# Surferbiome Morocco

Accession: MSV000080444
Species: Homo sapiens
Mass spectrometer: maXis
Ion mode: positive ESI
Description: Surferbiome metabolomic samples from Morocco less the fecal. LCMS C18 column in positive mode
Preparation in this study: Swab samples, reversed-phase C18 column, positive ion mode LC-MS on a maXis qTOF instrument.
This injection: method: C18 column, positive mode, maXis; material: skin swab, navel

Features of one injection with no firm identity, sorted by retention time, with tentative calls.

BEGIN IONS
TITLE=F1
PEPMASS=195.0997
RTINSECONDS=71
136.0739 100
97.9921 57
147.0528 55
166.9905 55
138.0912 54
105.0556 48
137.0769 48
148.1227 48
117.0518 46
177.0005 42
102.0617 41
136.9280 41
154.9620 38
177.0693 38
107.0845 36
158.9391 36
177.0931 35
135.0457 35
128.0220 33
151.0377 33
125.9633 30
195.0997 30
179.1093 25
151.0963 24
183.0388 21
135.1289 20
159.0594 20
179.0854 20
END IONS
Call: Tentative composition C9H16NaO3+. Another ion of the same compound would help confirm this. Much of the strong signal is not assigned to this ion.

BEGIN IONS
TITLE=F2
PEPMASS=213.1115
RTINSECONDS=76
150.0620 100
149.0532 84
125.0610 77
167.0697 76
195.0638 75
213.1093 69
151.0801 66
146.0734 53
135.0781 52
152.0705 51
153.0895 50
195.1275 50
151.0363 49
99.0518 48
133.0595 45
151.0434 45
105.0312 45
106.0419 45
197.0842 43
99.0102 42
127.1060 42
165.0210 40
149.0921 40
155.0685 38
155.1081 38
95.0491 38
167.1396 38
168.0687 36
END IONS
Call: Tentative composition C9H18NaO4+. The call may need more than this one scan. Much of the strong signal is not assigned to this ion.

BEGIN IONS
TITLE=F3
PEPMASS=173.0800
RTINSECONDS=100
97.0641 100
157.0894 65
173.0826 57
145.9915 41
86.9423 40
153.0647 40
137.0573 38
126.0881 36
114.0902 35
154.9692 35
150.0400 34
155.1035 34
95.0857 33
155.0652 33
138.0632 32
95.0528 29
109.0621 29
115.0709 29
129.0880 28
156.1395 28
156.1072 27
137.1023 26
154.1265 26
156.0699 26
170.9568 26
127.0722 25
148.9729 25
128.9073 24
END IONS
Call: Tentative composition C8H13O4+. This scan alone may not settle the call. Much of the strong signal is not assigned to this ion.
